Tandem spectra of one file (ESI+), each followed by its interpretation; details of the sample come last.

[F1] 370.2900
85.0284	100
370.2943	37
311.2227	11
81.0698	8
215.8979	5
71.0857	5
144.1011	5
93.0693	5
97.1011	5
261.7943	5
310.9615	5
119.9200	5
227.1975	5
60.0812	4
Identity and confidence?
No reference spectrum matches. No formula scored well. Low-mass fragments fit 85.0284 C4H5O2+, 81.0698 C6H9+, 71.0857 C5H11+. Possible markers: 85.0284 (the acylcarnitine marker). Eluted at 5.9 min.

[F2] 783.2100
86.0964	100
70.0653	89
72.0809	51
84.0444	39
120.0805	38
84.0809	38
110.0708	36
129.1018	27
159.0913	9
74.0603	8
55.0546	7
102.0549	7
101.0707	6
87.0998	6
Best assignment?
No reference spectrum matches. No formula scored well. Low-mass fragments fit 159.0913 C10H11N2+, 129.1018 C6H13N2O+, 120.0805 C8H10N+, 110.0708 C5H8N3+, 102.0549 C4H8NO2+, 101.0707 C4H9N2O+, 86.0964 C5H12N+, 84.0809 C5H10N+, 84.0444 C4H6NO+, 74.0603 C3H8NO+, 72.0809 C4H10N+, 70.0653 C4H8N+, 55.0546 C4H7+. Possible markers: 120.0805 (phenylalanine immonium), 110.0708 (histidine immonium), 86.0964 (leucine or isoleucine immonium). Eluted at 4.7 min.

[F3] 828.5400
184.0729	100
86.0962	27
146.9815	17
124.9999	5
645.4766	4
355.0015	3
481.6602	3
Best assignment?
Likely the lipid PC 36:5;O3 (C44H78NO11P, [M+H]+). This scan alone may not settle the call. Eluted at 7.5 min.
Fragment ions: 86.0962 C5H12N+; 124.9999 C2H6O4P+; 184.0729 C5H15NO4P+

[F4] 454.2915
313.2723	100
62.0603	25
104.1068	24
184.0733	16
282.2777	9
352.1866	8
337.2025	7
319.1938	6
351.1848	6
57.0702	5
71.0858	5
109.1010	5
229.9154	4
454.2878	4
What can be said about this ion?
The ion is C21H45NO7P+. Likely class: Glycerophospholipids. This scan alone may not settle the call. Eluted at 6.2 min.
Fragment ions: 57.0702 C4H9+; 62.0603 C2H8NO+; 71.0858 C5H11+; 104.1068 C5H14NO+; 109.1010 C8H13+; 184.0733 C5H15NO4P+; 282.2777 C18H36NO+; 313.2723 C19H37O3+; 352.1866 C15H31NO6P+; 454.2878 C21H45NO7P+ precursor

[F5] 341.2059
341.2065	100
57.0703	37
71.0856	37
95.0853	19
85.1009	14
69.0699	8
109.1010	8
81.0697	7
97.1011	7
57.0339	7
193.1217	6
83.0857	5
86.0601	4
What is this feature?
Best ion formula, uncertain: C17H29N2O5+. The call may need more than this one scan. Eluted at 6.9 min.
Possible structures for C17H28N2O5 [M+H]+ (probability): Perindoprilat, CCCC(NC(C)C(=O)N1C(C(=O)O)CC2CCCCC21)C(=O)O (0.53); none of these (0.47)
Fragment ions: 57.0339 C3H5O+; 57.0703 C4H9+; 69.0699 C5H9+; 71.0856 C5H11+; 81.0697 C6H9+; 83.0857 C6H11+; 85.1009 C6H13+; 86.0601 C4H8NO+; 95.0853 C7H11+; 97.1011 C7H13+; 109.1010 C8H13+; 193.1217 C12H17O2+; 341.2065 C17H29N2O5+ precursor

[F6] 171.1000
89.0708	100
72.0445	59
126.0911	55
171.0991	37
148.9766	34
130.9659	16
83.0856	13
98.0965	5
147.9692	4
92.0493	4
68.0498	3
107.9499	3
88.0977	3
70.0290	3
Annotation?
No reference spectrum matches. No formula scored well. Low-mass fragments fit 126.0911 C7H12NO+, 83.0856 C6H11+. Eluted at 1.5 min.

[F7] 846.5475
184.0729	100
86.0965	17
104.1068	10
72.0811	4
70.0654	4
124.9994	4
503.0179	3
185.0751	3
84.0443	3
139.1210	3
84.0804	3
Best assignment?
Best ion formula, uncertain: C44H81NO12P+. Eluted at 6.1 min.
Fragment ions: 72.0811 C4H10N+; 86.0965 C5H12N+; 104.1068 C5H14NO+; 184.0729 C5H15NO4P+

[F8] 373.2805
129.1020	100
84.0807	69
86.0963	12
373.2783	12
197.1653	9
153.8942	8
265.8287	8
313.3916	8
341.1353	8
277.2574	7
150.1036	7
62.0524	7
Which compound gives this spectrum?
[M+H]+ of C18H36N4O4; a weak lead is Leu-Lys-Leu, CC(C)CC(N)C(=O)NC(CCCCN)C(=O)NC(CC(C)C)C(=O)O or something close to it. Eluted at 2.0 min.
Fragment ions: 84.0807 C5H10N+; 86.0963 C5H12N+; 129.1020 C6H13N2O+; 197.1653 C11H21N2O+; 373.2783 C18H37N4O4+ precursor

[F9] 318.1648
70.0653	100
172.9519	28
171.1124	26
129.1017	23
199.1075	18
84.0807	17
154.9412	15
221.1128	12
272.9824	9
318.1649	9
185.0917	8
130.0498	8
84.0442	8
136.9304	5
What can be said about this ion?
[M+H]+ of C13H23N3O6; a weak lead is Pro-Thr-Thr, CC(O)C(NC(=O)C(NC(=O)C1CCCN1)C(C)O)C(=O)O or something close to it. Eluted at 0.3 min.
Possible structures for C13H23N3O6 [M+H]+ (probability): Pro-Thr-Thr, CC(O)C(NC(=O)C(NC(=O)C1CCCN1)C(C)O)C(=O)O (0.69); none of these (0.31)
Fragment ions: 70.0653 C4H8N+; 84.0442 C4H6NO+; 84.0807 C5H10N+; 129.1017 C6H13N2O+; 130.0498 C5H8NO3+; 171.1124 C8H15N2O2+; 185.0917 C8H13N2O3+; 199.1075 C9H15N2O3+; 221.1128 C8H17N2O5+; 318.1649 C13H24N3O6+ precursor

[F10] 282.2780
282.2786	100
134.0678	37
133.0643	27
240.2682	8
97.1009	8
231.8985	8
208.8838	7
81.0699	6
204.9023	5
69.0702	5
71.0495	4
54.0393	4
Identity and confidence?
Likely formula C18H35NO ([M+H]+, ion C18H36NO+). Eluted at 6.1 min.

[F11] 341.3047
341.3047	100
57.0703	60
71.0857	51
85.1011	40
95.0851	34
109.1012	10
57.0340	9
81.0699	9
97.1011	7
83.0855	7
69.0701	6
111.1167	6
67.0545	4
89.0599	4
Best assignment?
Likely the lipid MG 18:0 (C21H42O4, [M+H-H2O]+). Eluted at 6.7 min.
Fragment ions: 57.0340 C3H5O+; 57.0703 C4H9+; 67.0545 C5H7+; 69.0701 C5H9+; 71.0857 C5H11+; 81.0699 C6H9+; 83.0855 C6H11+; 85.1011 C6H13+; 95.0851 C7H11+; 97.1011 C7H13+; 109.1012 C8H13+; 111.1167 C8H15+; 341.3047 C21H41O3+ precursor

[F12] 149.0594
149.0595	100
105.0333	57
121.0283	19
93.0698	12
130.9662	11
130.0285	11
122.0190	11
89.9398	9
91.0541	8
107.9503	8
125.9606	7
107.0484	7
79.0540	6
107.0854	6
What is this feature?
Likely formula C9H8O2 ([M+H]+, ion C9H9O2+). Eluted at 3.4 min.
Possible structures for C9H8O2 [M+H]+ (probability): Sistopyrone, C=C=CCc1ccoc(=O)c1 (0.18); O=CCC1C=Cc2cocc21 (in silico) (0.03); none of these (0.79)
Fragment ions: 79.0540 C6H7+; 91.0541 C7H7+; 93.0698 C7H9+; 105.0333 C7H5O+; 107.0484 C7H7O+; 121.0283 C7H5O2+; 149.0595 C9H9O2+ precursor

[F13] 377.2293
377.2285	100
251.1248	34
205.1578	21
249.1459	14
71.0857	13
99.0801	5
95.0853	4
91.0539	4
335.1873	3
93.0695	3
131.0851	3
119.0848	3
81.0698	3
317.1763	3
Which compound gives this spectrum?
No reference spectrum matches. Formula candidates: C20H34NaO5+ (88% of fragment height). Low-mass fragments fit 131.0851 C10H11+, 119.0848 C9H11+, 99.0801 C6H11O+, 95.0853 C7H11+, 93.0695 C7H9+, 91.0539 C7H7+, 81.0698 C6H9+, 71.0857 C5H11+. Eluted at 6.4 min.

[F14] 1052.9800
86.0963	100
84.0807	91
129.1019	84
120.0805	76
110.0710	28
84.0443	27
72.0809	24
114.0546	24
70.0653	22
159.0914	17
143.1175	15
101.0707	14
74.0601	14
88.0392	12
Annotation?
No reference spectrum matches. No formula scored well. Low-mass fragments fit 159.0914 C10H11N2+, 143.1175 C7H15N2O+, 129.1019 C6H13N2O+, 120.0805 C8H10N+, 114.0546 C5H8NO2+, 110.0710 C5H8N3+, 101.0707 C4H9N2O+, 88.0392 C3H6NO2+, 86.0963 C5H12N+, 84.0807 C5H10N+, 84.0443 C4H6NO+, 74.0601 C3H8NO+, 72.0809 C4H10N+, 70.0653 C4H8N+. Possible markers: 159.0914 (tryptophan immonium), 120.0805 (phenylalanine immonium), 110.0710 (histidine immonium). Eluted at 4.2 min.

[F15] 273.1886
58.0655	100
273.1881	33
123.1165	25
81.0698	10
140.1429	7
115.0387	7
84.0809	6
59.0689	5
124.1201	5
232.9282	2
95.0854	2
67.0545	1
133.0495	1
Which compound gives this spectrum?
Likely formula C14H25NO4 ([M+H]+, ion C14H26NO4+). What was isolated is the M+1 isotope of that ion. Eluted at 2.2 min.

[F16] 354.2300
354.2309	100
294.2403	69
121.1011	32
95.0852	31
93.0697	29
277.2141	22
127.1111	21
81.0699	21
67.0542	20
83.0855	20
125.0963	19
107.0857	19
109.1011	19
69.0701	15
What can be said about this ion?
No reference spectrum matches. No formula scored well. Low-mass fragments fit 125.0963 C8H13O+, 121.1011 C9H13+, 109.1011 C8H13+, 107.0857 C8H11+, 95.0852 C7H11+, 93.0697 C7H9+, 83.0855 C6H11+, 81.0699 C6H9+, 69.0701 C5H9+, 67.0542 C5H7+. Eluted at 4.9 min.

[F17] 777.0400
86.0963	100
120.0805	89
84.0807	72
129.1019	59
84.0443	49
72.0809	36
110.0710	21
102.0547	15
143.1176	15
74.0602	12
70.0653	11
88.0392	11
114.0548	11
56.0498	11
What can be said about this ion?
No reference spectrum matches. No formula scored well. Low-mass fragments fit 143.1176 C7H15N2O+, 129.1019 C6H13N2O+, 120.0805 C8H10N+, 114.0548 C5H8NO2+, 110.0710 C5H8N3+, 102.0547 C4H8NO2+, 88.0392 C3H6NO2+, 86.0963 C5H12N+, 84.0807 C5H10N+, 84.0443 C4H6NO+, 74.0602 C3H8NO+, 72.0809 C4H10N+, 70.0653 C4H8N+, 56.0498 C3H6N+. Possible markers: 120.0805 (phenylalanine immonium), 110.0710 (histidine immonium), 86.0963 (leucine or isoleucine immonium). Eluted at 4.1 min.

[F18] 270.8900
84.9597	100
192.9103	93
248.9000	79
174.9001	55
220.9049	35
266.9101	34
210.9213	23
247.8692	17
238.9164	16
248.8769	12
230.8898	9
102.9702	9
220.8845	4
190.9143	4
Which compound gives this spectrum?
Likely inorganic or metal-containing ion. Eluted at 12.1 min.

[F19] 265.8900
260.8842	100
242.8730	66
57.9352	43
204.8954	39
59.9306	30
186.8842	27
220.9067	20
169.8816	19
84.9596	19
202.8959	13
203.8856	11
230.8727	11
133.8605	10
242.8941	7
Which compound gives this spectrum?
Likely inorganic or metal-containing ion. Eluted at 11.9 min.

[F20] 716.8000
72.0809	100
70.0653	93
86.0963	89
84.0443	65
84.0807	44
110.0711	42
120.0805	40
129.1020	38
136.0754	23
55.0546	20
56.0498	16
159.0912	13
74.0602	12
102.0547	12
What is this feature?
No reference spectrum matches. Formula candidates: C50H102N+ (51% of fragment height). Low-mass fragments fit 120.0805 C8H10N+, 86.0963 C5H12N+, 84.0807 C5H10N+, 72.0809 C4H10N+, 70.0653 C4H8N+, 56.0498 C3H6N+, 55.0546 C4H7+. Possible markers: 120.0805 (phenylalanine immonium), 86.0963 (leucine or isoleucine immonium), 84.0807 (lysine or pipecolate immonium). Eluted at 4.5 min.

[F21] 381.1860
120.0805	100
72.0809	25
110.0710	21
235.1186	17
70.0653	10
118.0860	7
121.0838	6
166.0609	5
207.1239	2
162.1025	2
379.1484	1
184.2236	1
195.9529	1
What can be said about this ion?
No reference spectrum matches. No formula scored well. Low-mass fragments fit 120.0805 C8H10N+, 118.0860 C5H12NO2+, 110.0710 C5H8N3+, 72.0809 C4H10N+, 70.0653 C4H8N+. Possible markers: 120.0805 (phenylalanine immonium), 110.0710 (histidine immonium). Eluted at 3.2 min.

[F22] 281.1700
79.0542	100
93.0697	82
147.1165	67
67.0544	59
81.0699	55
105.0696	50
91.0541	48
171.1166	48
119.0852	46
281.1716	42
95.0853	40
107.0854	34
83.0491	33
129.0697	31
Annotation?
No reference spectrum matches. Formula candidates: C11H25N2O6+ (92% of fragment height). Low-mass fragments fit 107.0854 C8H11+, 91.0541 C7H7+, 83.0491 C5H7O+, 81.0699 C6H9+, 79.0542 C6H7+, 67.0544 C5H7+. Possible markers: 91.0541 (benzyl or tropylium). Eluted at 4.5 min.

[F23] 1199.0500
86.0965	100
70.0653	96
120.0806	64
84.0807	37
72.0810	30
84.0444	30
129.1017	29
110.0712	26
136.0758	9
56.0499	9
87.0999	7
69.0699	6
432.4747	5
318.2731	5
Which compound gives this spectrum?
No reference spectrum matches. No formula scored well. Low-mass fragments fit 136.0758 C8H10NO+, 129.1017 C6H13N2O+, 120.0806 C8H10N+, 110.0712 C5H8N3+, 86.0965 C5H12N+, 84.0807 C5H10N+, 84.0444 C4H6NO+, 72.0810 C4H10N+, 70.0653 C4H8N+, 69.0699 C5H9+, 56.0499 C3H6N+. Possible markers: 120.0806 (phenylalanine immonium), 110.0712 (histidine immonium), 86.0965 (leucine or isoleucine immonium). Eluted at 4.8 min.

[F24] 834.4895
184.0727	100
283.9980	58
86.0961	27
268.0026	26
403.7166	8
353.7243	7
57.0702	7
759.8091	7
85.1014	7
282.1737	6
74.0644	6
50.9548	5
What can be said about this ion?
Best ion formula, uncertain: C43H74NNaO11P+. This ion alone may not settle the call. Eluted at 8.9 min.
Fragment ions: 57.0702 C4H9+; 85.1014 C6H13+; 86.0961 C5H12N+

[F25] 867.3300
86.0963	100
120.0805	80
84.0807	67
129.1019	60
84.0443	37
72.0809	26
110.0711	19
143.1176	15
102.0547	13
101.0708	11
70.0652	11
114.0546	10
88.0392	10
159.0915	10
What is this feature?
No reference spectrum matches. No formula scored well. Low-mass fragments fit 159.0915 C10H11N2+, 143.1176 C7H15N2O+, 129.1019 C6H13N2O+, 120.0805 C8H10N+, 114.0546 C5H8NO2+, 110.0711 C5H8N3+, 102.0547 C4H8NO2+, 101.0708 C4H9N2O+, 88.0392 C3H6NO2+, 86.0963 C5H12N+, 84.0807 C5H10N+, 84.0443 C4H6NO+, 72.0809 C4H10N+, 70.0652 C4H8N+. Possible markers: 120.0805 (phenylalanine immonium), 110.0711 (histidine immonium), 86.0963 (leucine or isoleucine immonium). Eluted at 4.2 min.

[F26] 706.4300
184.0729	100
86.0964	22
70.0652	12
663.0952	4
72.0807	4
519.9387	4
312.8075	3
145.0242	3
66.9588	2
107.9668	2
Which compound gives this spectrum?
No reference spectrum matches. Formula candidates: C42H60NO8+ (65% of fragment height). Low-mass fragments fit 86.0964 C5H12N+, 70.0652 C4H8N+. Eluted at 5.4 min.

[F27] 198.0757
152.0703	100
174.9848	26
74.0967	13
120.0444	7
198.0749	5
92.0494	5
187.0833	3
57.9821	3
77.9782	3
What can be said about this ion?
Likely formula C9H11NO4 ([M+H]+, ion C9H12NO4+). Eluted at 1.9 min.
Fragment ions: 92.0494 C6H6N+; 120.0444 C7H6NO+; 152.0703 C8H10NO2+; 198.0749 C9H12NO4+ precursor

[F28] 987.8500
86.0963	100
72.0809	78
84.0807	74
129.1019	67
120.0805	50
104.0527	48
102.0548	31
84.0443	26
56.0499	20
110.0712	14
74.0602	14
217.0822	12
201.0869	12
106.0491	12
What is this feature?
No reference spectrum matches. No formula scored well. Low-mass fragments fit 129.1019 C6H13N2O+, 120.0805 C8H10N+, 110.0712 C5H8N3+, 106.0491 C3H8NO3+, 102.0548 C4H8NO2+, 86.0963 C5H12N+, 84.0807 C5H10N+, 84.0443 C4H6NO+, 74.0602 C3H8NO+, 72.0809 C4H10N+, 56.0499 C3H6N+. Possible markers: 120.0805 (phenylalanine immonium), 86.0963 (leucine or isoleucine immonium), 84.0807 (lysine or pipecolate immonium). Eluted at 4.3 min.

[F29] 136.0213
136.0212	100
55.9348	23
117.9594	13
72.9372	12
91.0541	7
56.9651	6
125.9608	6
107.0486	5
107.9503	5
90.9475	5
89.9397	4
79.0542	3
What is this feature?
Likely inorganic or metal-containing ion. Eluted at 1.6 min.

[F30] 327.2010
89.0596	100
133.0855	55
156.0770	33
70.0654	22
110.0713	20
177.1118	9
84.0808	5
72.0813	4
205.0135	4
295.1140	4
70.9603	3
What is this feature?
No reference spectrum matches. Formula candidates: C15H27N4O4+ (87% of fragment height). Low-mass fragments fit 133.0855 C6H13O3+, 110.0713 C5H8N3+, 89.0596 C4H9O2+, 70.0654 C4H8N+. Possible markers: 133.0855 (polyethylene glycol unit), 110.0713 (histidine immonium), 89.0596 (polyethylene glycol unit). Eluted at 2.2 min.

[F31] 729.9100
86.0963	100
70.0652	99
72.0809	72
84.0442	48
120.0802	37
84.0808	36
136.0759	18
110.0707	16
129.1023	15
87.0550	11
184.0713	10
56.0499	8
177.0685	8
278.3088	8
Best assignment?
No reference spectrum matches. No formula scored well. Low-mass fragments fit 136.0759 C8H10NO+, 129.1023 C6H13N2O+, 120.0802 C8H10N+, 110.0707 C5H8N3+, 87.0550 C3H7N2O+, 86.0963 C5H12N+, 84.0808 C5H10N+, 84.0442 C4H6NO+, 72.0809 C4H10N+, 70.0652 C4H8N+, 56.0499 C3H6N+. Possible markers: 136.0759 (tyrosine immonium), 120.0802 (phenylalanine immonium), 110.0707 (histidine immonium). Eluted at 4.7 min.

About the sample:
Organism or sample type: Mus musculus
Mass spectrometer: Q Exactive
Preparation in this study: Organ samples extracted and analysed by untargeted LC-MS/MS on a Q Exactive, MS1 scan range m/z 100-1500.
Sex: female
Title: ABX 3D Mouse Plates 22-28
Tags: 3DMouse
Repository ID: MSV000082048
